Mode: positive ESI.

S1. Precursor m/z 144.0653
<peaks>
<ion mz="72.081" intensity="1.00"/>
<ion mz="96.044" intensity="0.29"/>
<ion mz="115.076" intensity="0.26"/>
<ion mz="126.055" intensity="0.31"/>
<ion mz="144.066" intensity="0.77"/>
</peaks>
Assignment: Mass differences fit H2O to 126.055. C6H10NO3+; most likely C6H9NO3 as [M+H]+. No structure assigned. The spectrum may be mixed. tR 12.9 min. Energy setting: 50.
Ranked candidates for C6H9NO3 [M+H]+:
- Trimethadione, CN1C(=O)OC(C)(C)C1=O: 0.41
- 3,5-dimethyl-2H-1,3-oxazole-4-carboxylic acid, CC1=C(C(=O)O)N(C)CO1: 0.04
- 3-amino-3,4-dimethyloxolane-2,5-dione, CC1C(=O)OC(=O)C1(C)N: 0.03
- something else: 0.52

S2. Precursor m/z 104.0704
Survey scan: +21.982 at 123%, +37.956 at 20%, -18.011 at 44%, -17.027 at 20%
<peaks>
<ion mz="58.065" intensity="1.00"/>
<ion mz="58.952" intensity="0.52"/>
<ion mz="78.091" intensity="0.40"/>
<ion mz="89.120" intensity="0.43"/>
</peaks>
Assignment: Mass differences fit CH2O2 to 58.065. C4H10NO2+; most likely C4H9NO2 as [M+H]+. No structure assigned. tR 12.9 min. Energy setting: 50.

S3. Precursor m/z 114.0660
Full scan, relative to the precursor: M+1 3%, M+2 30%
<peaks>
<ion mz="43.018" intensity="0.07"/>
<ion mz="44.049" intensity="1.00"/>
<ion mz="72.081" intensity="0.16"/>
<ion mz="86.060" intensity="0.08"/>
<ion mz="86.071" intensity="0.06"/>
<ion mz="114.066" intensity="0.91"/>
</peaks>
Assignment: Likely Creatinine, CN1CC(=O)NC1=N (C4H7N3O, [M+H]+). tR 12.9 min. Energy setting: 50.
Ranked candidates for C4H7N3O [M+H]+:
- Creatinine, CN1CC(=O)NC1=N: 0.87
- something else: 0.13

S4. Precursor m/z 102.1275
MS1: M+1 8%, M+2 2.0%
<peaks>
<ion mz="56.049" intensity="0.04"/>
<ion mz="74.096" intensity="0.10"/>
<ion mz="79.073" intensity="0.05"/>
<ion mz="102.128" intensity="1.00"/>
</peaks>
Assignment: Mass differences fit C2H4 to 74.096. C6H16N+; most likely C6H15N as [M+H]+. No structure assigned. tR 12.9 min. Energy setting: 50.
Ranked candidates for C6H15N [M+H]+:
- Triethylamine, CCN(CC)CC: 0.48
- hexylamine, CCCCCCN: 0.06
- something else: 0.46

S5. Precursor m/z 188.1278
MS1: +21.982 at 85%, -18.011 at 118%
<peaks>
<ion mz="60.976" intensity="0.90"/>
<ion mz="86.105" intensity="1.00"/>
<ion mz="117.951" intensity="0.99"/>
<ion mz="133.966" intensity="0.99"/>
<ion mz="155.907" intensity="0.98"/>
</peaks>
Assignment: Ion formula probably C9H18NO3+. Much of the strong signal is not assigned to this ion. tR 12.9 min. Energy setting: 50.

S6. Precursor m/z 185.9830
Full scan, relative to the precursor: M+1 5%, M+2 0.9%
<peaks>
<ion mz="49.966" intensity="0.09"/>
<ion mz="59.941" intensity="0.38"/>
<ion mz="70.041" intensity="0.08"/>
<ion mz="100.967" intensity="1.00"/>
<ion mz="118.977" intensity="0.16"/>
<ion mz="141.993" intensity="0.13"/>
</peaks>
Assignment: Likely inorganic or metal-containing ion. tR 12.9 min. Energy setting: 50.

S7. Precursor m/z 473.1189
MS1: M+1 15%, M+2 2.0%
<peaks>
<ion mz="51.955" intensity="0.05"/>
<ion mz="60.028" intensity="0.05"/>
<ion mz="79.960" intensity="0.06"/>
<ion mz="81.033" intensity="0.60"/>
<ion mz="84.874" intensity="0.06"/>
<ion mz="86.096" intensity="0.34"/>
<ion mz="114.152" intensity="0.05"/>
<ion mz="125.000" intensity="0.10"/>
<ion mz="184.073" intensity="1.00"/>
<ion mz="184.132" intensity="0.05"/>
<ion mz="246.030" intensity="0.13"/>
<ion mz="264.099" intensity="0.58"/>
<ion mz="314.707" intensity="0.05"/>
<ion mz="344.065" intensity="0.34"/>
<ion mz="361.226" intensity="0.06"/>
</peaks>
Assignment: C14H27N4O10P2+; most likely C14H26N4O10P2 as [M+H]+. No structure assigned. tR 12.9 min. Energy setting: 50.
Ranked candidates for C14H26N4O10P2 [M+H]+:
- C[N+](C)(C)CCOP(=O)(O)OP(=O)([O-])OCC1OC(n2ccc(N)nc2=O)CC1O: 0.31
- something else: 0.69

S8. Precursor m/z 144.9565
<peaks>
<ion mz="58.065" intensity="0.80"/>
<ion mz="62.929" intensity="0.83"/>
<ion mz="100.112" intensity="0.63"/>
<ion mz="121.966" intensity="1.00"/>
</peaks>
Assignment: Likely inorganic or metal-containing ion. The spectrum may be mixed. tR 12.9 min. Energy setting: 50.

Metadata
Organism or sample type: Homo sapiens (uninfected)
Mass spectrometer: Thermo Orbitrap Exploris 240
Treatment: vehicle (DMSO)
Health: uninfected
Time: 12 h
Material: red blood cells
Sample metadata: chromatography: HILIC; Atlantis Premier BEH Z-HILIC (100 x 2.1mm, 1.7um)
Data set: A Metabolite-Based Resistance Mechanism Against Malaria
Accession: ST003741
